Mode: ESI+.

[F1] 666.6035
strong (>30%): 284.2944 [C18H38NO+] 311.2936 [C20H39O2+] 648.6274
medium (5-30%): 95.0856 [C7H11+] 109.1013 [C8H13+] 266.2838 [C18H36N+] 310.3101 [C20H40NO+] 327.1738 339.2890 [C21H39O3+] 367.3197 [C23H43O3+] 497.2733 554.3361 630.6198 631.5615
weak (<5%): 97.1011 [C7H13+] 133.0868 165.8992 170.1567 283.2608 309.2791 345.1837 392.7989 434.0566 488.0789 496.2774 553.3309 609.7717 631.1068
Ion formula C41H80NO5+; adduct and structure open. Likely class: Glycerolipids. It comes off at 62.5 min.

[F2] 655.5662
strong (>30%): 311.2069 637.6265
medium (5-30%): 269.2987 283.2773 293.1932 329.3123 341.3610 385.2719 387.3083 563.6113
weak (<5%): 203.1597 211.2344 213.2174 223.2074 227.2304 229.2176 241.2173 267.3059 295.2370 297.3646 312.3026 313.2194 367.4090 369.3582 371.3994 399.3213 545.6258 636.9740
Ion formula C43H75O4+; adduct and structure open. This scan alone may not settle the call. It comes off at 62.5 min.

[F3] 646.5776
strong (>30%): 264.2683 [C18H34N+]
medium (5-30%): 252.2682 [C17H34N+] 282.2790 [C18H36NO+] 628.6022
weak (<5%): 109.1012 262.2519 [C18H32N+] 616.6021
Best ion formula, uncertain: C41H76NO4+. It comes off at 61.7 min.
Ranked candidates for C41H75NO4 [M+H]+: CCCCCCCCCCCCCC=CC(O)C(CO)NC(=O)CCCCCCCCCCCCc1oc(CCCCC)cc1C (in silico), p=0.13; other, p=0.87

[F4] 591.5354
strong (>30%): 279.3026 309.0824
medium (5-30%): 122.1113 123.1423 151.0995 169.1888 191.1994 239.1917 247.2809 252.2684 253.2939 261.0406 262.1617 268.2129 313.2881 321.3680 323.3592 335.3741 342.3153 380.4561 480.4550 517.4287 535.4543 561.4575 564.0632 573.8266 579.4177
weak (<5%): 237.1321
Ion formula C38H71O4+; adduct and structure open. This scan alone may not settle the call. It comes off at 61.2 min.

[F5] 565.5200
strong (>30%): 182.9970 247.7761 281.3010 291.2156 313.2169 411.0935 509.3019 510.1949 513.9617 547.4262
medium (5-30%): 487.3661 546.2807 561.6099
Best ion formula, uncertain: C36H69O4+. This scan alone may not settle the call. It comes off at 61.1 min.

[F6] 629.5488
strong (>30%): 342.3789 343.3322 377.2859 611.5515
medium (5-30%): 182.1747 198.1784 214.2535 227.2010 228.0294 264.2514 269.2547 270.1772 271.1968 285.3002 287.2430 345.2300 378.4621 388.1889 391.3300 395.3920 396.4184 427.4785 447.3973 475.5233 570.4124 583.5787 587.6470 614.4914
Ion formula C41H73O4+; adduct and structure open. This scan alone may not settle the call. Much of the strong signal is not assigned to this ion. It comes off at 60.4 min.

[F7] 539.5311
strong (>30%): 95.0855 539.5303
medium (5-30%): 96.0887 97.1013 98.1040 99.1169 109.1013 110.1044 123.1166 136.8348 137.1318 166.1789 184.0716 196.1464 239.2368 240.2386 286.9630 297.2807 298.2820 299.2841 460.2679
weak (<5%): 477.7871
Candidate ion formulas, none certain: C37H67N2+, score 0.10. Low-mass fragments fit 137.1318 C10H17+, 123.1166 C9H15+, 109.1013 C8H13+, 99.1169 C7H15+, 97.1013 C7H13+, 95.0855 C7H11+. It comes off at 62.5 min.

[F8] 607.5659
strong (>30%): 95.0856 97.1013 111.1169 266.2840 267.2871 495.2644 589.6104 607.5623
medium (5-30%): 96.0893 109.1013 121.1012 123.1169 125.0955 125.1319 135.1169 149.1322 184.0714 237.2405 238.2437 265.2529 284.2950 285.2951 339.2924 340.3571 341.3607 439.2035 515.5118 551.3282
Best ion formula, uncertain: C39H75O4+. It comes off at 63.0 min.

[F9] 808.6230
strong (>30%): 628.7853 749.6199 [C46H86O5P+ (loss of CHNO2)]
medium (5-30%): 264.2053 278.2375 625.5831 646.7372 778.6151
weak (<5%): 491.2870 526.3323 566.6218 616.9469 629.6140 645.8400 667.5985 710.6179 748.5609 765.6115 790.7341
Best ion formula, uncertain: C47H87NO7P+. Likely class: Glycerophospholipids. This scan alone may not settle the call. It comes off at 62.8 min.

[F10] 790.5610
strong (>30%): 184.0730 [C5H15NO4P+]
medium (5-30%): 124.9997 [C2H6O4P+] 185.0766 186.0775
weak (<5%): 104.1072 187.0812 693.4799
Best ion formula, uncertain: C42H81NO10P+. This scan alone may not settle the call. It comes off at 60.8 min.

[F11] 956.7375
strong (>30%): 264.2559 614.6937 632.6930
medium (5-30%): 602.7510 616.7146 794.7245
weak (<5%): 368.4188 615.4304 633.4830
Ion formula C54H102NO12+; adduct and structure open. This scan alone may not settle the call. It comes off at 61.0 min.

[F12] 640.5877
strong (>30%): 95.0856 [C7H11+] 109.1014 [C8H13+] 264.2678 [C18H34N+] 283.2630 [C18H35O2+] 311.2941 [C20H39O2+] 395.0966 622.6124
medium (5-30%): 97.1012 [C7H13+] 110.1050 111.1170 [C8H15+] 123.1172 [C9H15+] 131.0707 [C6H11O3+] 135.8576 184.8173 193.7886 266.2847 [C18H36N+] 284.2694 312.3006 313.2733 [C19H37O3+] 354.3101 415.5065 442.0651 451.1552 526.3000 529.1731 543.7032 585.2294 604.5989
Best ion formula, uncertain: C39H78NO5+. It comes off at 62.2 min.

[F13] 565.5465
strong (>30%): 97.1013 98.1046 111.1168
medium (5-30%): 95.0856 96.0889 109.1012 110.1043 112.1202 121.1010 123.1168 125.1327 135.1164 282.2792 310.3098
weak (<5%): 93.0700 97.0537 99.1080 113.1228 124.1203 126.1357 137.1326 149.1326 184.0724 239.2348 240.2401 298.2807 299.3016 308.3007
Low-mass fragments fit 135.1164 C10H15+, 125.1327 C9H17+, 123.1168 C9H15+, 121.1010 C9H13+, 111.1168 C8H15+, 109.1012 C8H13+, 97.1013 C7H13+, 95.0856 C7H11+. It comes off at 62.7 min.

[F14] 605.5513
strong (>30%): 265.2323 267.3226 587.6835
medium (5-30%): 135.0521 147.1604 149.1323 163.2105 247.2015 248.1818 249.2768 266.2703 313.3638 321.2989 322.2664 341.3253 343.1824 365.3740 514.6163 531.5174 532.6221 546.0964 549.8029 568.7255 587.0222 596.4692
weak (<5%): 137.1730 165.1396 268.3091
Best ion formula, uncertain: C39H73O4+. It comes off at 61.7 min.

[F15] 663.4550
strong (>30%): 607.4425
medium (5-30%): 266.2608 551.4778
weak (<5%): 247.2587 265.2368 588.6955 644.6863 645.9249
Ion formula C42H64O4P+; adduct and structure open. This scan alone may not settle the call. It comes off at 61.1 min.

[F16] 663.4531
strong (>30%): 439.2029 [C26H32O4P+] 495.2653 [C30H40O4P+]
medium (5-30%): 383.1405 [C22H24O4P+] 551.3276 [C34H48O4P+]
[M+H]+ of C42H63O4P; probably Tris(2,4-di-tert-butylphenyl)phosphate, CC(C)(C)c1ccc(OP(=O)(Oc2ccc(C(C)(C)C)cc2C(C)(C)C)Oc2ccc(C(C)(C)C)cc2C(C)(C)C)c(C(C)(C)C)c1 or a near isomer. Likely class: Organic phosphoric acids and derivatives. It comes off at 62.2 min.
Ranked candidates for C42H63O4P [M+H]+: Tris(2,4-di-tert-butylphenyl)phosphate, CC(C)(C)c1ccc(OP(=O)(Oc2ccc(C(C)(C)C)cc2C(C)(C)C)Oc2ccc(C(C)(C)C)cc2C(C)(C)C)c(C(C)(C)C)c1, p=0.43; tris(3,5-ditert-butylphenyl) phosphate, CC(C)(C)c1cc(OP(=O)(Oc2cc(C(C)(C)C)cc(C(C)(C)C)c2)Oc2cc(C(C)(C)C)cc(C(C)(C)C)c2)cc(C(C)(C)C)c1, p=0.03; other, p=0.54

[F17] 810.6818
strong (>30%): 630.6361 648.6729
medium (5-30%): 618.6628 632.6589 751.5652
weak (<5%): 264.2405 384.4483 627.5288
Ion formula C48H92NO8+; adduct and structure open. This scan alone may not settle the call. It comes off at 61.5 min.

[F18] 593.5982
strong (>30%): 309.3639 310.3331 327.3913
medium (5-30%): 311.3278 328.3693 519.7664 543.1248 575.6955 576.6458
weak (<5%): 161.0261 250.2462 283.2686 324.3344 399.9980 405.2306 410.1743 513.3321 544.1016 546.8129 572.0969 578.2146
Ion formula C38H77N2O2+; adduct and structure open. This scan alone may not settle the call. It comes off at 61.6 min.

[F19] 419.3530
strong (>30%): 107.0492 [C7H7O+]
medium (5-30%): 149.0231 322.3473
weak (<5%): 101.8842 106.8719 121.0645 237.9897 310.6644 341.8311 356.3287 412.9352
[M+H]+ of C27H46O3; a weak lead is octadecyl 3-(4-hydroxyphenyl)propanoate, CCCCCCCCCCCCCCCCCCOC(=O)CCc1ccc(O)cc1 or something close to it. It comes off at 60.7 min.
Ranked candidates for C27H46O3 [M+H]+: octadecyl 3-(4-hydroxyphenyl)propanoate, CCCCCCCCCCCCCCCCCCOC(=O)CCc1ccc(O)cc1, p=0.55; decyl 3-(3,5-ditert-butyl-4-hydroxyphenyl)propanoate, CCCCCCCCCCOC(=O)CCc1cc(C(C)(C)C)c(O)c(C(C)(C)C)c1, p=0.04; other, p=0.41

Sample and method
Organism: Homo sapiens
MS platform: LTQ Orbitrap Velos
Study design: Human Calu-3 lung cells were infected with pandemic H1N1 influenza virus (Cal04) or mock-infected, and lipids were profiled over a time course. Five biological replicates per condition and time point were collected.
Treatment: pandemic H1N1 influenza virus (Cal04)
Material: cultured lung cells, lipid extract
Time: 7 h
Strain: Calu-3
Method: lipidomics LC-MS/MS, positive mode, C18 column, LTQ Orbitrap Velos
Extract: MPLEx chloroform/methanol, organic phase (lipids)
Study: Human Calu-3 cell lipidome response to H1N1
